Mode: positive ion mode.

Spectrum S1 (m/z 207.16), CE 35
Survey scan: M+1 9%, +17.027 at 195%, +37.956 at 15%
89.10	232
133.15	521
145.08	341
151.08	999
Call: Ion formula probably C10H23O4+. A better scan would help confirm this. RT 25.0 min.

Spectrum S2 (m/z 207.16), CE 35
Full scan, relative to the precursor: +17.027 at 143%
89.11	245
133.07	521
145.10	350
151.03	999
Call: Ion formula probably C10H23O4+. A better scan would help confirm this. RT 25.0 min.

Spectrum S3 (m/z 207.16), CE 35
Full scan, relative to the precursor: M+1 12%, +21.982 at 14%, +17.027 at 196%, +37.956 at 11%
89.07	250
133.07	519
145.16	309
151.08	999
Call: Ion formula probably C10H23O4+. A better scan would help confirm this. RT 25.1 min.

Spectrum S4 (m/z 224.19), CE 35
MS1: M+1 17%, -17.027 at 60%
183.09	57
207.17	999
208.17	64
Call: Ion formula probably C10H26NO4+. This ion alone may not settle the call. RT 25.1 min.

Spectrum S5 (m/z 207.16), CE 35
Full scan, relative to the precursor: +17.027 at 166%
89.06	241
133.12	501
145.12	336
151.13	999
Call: Ion formula probably C10H23O4+. A better scan would help confirm this. RT 25.2 min.

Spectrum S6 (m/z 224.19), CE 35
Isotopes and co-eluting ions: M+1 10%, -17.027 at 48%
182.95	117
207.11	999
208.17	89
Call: Ion formula probably C10H26NO4+. This ion alone may not settle the call. RT 25.2 min.

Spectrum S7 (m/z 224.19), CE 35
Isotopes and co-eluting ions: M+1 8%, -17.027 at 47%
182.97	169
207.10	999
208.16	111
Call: Ion formula probably C10H26NO4+. This ion alone may not settle the call. RT 25.2 min.

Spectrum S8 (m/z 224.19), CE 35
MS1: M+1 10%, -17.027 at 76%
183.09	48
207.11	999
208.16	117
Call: Ion formula probably C10H26NO4+. This ion alone may not settle the call. RT 25.2 min.

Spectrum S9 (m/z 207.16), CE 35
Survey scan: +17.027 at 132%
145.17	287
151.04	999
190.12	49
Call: Ion formula probably C10H23O4+. A better scan would help confirm this. RT 25.2 min.

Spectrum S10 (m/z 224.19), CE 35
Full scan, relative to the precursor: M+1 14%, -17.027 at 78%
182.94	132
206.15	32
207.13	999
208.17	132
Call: Likely siloxane background ion. A better scan would help confirm this. RT 25.3 min.

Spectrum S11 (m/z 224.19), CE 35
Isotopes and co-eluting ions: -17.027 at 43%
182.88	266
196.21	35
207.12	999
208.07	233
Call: Likely siloxane background ion. A better scan would help confirm this. RT 25.3 min.

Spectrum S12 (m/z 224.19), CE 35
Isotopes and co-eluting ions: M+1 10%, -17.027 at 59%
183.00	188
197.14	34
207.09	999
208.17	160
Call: Ion formula probably C10H26NO4+. This ion alone may not settle the call. RT 25.3 min.

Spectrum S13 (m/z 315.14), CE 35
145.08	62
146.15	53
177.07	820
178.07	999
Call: Ion formula probably C18H20NO4+. What was isolated is the M+1 isotope of that ion. RT 25.5 min.

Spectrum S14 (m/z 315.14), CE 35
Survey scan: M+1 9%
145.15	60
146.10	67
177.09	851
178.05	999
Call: Ion formula probably C18H20NO4+. What was isolated is the M+1 isotope of that ion. RT 25.6 min.

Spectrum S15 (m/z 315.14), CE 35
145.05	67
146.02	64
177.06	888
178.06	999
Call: Ion formula probably C18H20NO4+. What was isolated is the M+1 isotope of that ion. RT 25.6 min.

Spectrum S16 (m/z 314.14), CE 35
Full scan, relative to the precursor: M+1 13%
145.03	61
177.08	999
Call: Ion formula probably C18H20NO4+. RT 25.7 min.

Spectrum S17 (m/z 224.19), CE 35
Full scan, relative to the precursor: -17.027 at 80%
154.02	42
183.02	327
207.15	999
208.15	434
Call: Ion formula probably C10H26NO4+. This ion alone may not settle the call. RT 25.9 min.

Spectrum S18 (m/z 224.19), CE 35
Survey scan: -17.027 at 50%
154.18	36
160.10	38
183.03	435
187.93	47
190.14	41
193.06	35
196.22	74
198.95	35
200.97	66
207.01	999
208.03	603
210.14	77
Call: Ion formula probably C10H26NO4+. This ion alone may not settle the call. RT 25.9 min.

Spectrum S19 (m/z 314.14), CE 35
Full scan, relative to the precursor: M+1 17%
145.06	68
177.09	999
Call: Ion formula probably C18H20NO4+. A better scan would help confirm this. RT 26.1 min.

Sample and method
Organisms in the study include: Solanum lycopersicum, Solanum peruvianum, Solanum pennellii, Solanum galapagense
Mass spectrometer: LTQ-FT (Thermo Fisher Scientific)
Sample: organism: Solanum peruvianum; cultivar: LA3858; tissue: fruit
Project: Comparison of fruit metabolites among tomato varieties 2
